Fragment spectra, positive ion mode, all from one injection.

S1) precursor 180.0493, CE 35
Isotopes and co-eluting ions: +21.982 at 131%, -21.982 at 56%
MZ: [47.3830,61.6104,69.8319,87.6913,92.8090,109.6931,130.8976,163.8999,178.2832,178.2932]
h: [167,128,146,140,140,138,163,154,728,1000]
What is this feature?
Ion formula C4H7N5NaO2+; adduct and structure open. This ion alone may not settle the call. Much of the strong signal is not assigned to this ion. Elutes at 439 s.

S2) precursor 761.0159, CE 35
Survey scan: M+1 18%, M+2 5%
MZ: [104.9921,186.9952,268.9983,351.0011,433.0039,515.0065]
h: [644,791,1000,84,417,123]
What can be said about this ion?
Reads as salt cluster ion (C18H27O18Na10+). Elutes at 439 s.

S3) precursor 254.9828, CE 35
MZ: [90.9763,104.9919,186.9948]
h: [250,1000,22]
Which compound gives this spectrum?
Reads as salt cluster ion (C5H7O6Na4+). Elutes at 440 s.

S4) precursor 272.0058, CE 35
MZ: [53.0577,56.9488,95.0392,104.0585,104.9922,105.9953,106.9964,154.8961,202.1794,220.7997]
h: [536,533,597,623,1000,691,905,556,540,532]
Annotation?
Tentative composition C4H13NNaO7P2+. Much of the strong signal is not assigned to this ion. Elutes at 442 s.

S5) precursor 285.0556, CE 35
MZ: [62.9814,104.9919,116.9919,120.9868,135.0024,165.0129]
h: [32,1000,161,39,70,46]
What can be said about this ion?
Mass differences fit C6H12O6 to 104.9919. Ranked ion formulas (unconfirmed): C9H18O6PS+ 0.21. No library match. Elutes at 444 s.

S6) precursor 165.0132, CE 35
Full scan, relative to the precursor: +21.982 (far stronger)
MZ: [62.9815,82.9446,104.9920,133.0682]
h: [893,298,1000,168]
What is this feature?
Reads as salt cluster ion (C4H7O4Na2+). Elutes at 444 s.

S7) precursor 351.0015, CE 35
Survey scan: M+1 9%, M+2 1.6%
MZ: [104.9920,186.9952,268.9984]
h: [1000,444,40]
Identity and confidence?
Reads as salt cluster ion (C8H12O8Na5+). Elutes at 444 s.

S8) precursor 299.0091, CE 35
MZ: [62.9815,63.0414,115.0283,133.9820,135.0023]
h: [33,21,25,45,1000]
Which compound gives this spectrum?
Ranked ion formulas (unconfirmed): C7H12N2O7PS+ 0.21. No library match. Elutes at 444 s.

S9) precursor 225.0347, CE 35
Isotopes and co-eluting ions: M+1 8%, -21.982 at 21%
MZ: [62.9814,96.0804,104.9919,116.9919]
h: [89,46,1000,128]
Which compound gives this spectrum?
Ranked ion formulas (unconfirmed): C7H14O4PS+ 0.21. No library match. Elutes at 445 s.

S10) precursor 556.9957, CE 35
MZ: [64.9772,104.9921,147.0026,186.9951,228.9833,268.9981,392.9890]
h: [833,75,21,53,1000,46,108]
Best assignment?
Likely inorganic or metal-containing ion. Elutes at 447 s.

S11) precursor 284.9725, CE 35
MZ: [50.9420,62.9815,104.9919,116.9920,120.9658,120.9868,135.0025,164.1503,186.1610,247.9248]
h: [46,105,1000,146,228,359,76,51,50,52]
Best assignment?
Reads as salt cluster ion (C4H9O8PNa3+). Elutes at 447 s.

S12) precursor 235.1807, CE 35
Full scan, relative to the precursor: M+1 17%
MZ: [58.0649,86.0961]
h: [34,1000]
annotation: [null,"C5H12N+"]
What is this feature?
Likely formula C14H22N2O ([M+H]+, ion C14H23N2O+). Elutes at 450 s.

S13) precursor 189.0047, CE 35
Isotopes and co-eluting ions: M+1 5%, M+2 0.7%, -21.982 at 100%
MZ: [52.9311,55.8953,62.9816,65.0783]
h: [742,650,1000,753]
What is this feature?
Likely inorganic or metal-containing ion. Elutes at 451 s.

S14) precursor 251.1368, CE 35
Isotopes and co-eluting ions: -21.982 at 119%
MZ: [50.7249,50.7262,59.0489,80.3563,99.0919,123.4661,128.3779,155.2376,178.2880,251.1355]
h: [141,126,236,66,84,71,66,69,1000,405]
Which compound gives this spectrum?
Ion formula C11H20N2NaO3+; adduct and structure open. This ion alone may not settle the call. Much of the strong signal is not assigned to this ion. Elutes at 452 s.

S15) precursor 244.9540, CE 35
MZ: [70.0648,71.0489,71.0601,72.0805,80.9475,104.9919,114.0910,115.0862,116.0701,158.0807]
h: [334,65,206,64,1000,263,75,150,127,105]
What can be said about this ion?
Reads as salt cluster ion (C4H6O4ClNa4+). Elutes at 452 s.

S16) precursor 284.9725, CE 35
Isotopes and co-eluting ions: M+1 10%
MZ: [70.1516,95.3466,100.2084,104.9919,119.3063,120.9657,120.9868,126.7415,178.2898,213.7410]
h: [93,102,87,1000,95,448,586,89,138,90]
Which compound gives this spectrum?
Reads as salt cluster ion (C4H9O8PNa3+). Elutes at 452 s.

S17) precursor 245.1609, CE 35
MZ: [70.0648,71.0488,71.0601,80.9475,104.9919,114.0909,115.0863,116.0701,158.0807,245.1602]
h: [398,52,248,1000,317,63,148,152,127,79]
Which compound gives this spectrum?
Tentative composition C10H21N4O3+. Much of the strong signal is not assigned to this ion. The spectrum may be mixed. Elutes at 453 s.

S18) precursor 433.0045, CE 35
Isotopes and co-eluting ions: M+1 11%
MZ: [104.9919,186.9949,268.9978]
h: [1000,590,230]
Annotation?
Reads as salt cluster ion (C10H15O10Na6+). Elutes at 454 s.

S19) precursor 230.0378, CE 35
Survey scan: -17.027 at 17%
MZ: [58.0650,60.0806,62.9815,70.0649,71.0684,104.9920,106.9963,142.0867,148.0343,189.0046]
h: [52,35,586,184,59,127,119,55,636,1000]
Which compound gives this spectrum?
No formula scored well. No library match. Elutes at 455 s.

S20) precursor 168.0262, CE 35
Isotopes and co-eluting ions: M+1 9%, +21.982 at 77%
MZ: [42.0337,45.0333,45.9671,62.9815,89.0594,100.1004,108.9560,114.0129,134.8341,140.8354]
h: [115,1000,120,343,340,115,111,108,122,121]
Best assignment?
Low-mass fragments fit 45.0333 C2H5O+, 42.0337 C2H4N+. No formula scored well. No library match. Elutes at 456 s.

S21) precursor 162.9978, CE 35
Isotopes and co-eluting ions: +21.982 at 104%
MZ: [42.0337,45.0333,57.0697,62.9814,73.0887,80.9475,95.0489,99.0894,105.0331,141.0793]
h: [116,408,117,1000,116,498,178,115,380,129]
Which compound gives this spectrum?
Likely inorganic or metal-containing ion. This scan alone may not settle the call. Elutes at 457 s.

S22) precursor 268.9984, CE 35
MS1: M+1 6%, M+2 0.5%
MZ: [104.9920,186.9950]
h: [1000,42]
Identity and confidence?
Reads as salt cluster ion (C6H9O6Na4+). This scan alone may not settle the call. Elutes at 457 s.

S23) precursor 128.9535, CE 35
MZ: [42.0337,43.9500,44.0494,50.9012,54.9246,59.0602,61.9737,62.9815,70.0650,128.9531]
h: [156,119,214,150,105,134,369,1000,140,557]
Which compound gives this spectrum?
No formula scored well. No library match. Elutes at 458 s.

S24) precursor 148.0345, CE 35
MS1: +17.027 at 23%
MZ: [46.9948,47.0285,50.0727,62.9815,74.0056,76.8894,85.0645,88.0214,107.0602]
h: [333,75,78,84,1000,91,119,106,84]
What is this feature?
No formula scored well. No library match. Elutes at 458 s.

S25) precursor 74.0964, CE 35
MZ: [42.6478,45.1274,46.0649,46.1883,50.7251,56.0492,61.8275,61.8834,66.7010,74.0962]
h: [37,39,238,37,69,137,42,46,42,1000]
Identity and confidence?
Ion formula C4H12N+; adduct and structure open. Elutes at 459 s.

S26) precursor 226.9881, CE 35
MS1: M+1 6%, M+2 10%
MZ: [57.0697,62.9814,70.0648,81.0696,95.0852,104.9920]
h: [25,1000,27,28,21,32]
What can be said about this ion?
Likely inorganic or metal-containing ion. Elutes at 461 s.

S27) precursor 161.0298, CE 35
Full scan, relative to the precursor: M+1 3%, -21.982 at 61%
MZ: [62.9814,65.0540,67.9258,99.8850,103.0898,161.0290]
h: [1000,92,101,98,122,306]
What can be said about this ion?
Likely inorganic or metal-containing ion. Elutes at 463 s.

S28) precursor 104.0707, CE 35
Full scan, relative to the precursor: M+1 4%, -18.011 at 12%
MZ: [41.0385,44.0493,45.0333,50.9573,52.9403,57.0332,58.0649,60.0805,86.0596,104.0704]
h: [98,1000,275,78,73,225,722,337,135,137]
annotation: ["C3H5+","C2H6N+","C2H5O+",null,null,"C3H5O+","C3H8N+","C3H10N+","C4H8NO+","C4H10NO2+ precursor"]
What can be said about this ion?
Likely 3-aminoisobutanoic acid, CC(CN)C(=O)O (C4H9NO2, [M+H]+). Elutes at 463 s.
Ranked candidates for C4H9NO2 [M+H]+: 0.81 3-aminoisobutanoic acid, CC(CN)C(=O)O; 0.19 not listed

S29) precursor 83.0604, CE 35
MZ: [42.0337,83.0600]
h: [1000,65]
annotation: ["C2H4N+","C4H7N2+ precursor"]
Which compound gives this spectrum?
Ion formula C4H7N2+; adduct and structure open. Elutes at 464 s.

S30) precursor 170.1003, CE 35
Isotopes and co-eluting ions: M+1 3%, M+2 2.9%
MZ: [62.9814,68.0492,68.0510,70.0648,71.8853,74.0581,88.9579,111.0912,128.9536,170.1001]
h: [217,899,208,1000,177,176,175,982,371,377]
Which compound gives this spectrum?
Low-mass fragments fit 70.0648 C4H8N+, 68.0492 C4H6N+. Possible markers: 70.0648 (proline immonium). No formula scored well. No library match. Elutes at 466 s.

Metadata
Organism or sample type: Homo sapiens
Acquired on: Thermo Orbitrap Fusion Lumos Tribrid
Sample metadata: material: bone marrow serum; clinical group: leukemia, short-term responder to CD19 CAR T therapy; treatment: CD19 CAR T cell therapy; time: day 28 after CAR T infusion; method: HILIC positive; sample source: Bone marrow serum
Study: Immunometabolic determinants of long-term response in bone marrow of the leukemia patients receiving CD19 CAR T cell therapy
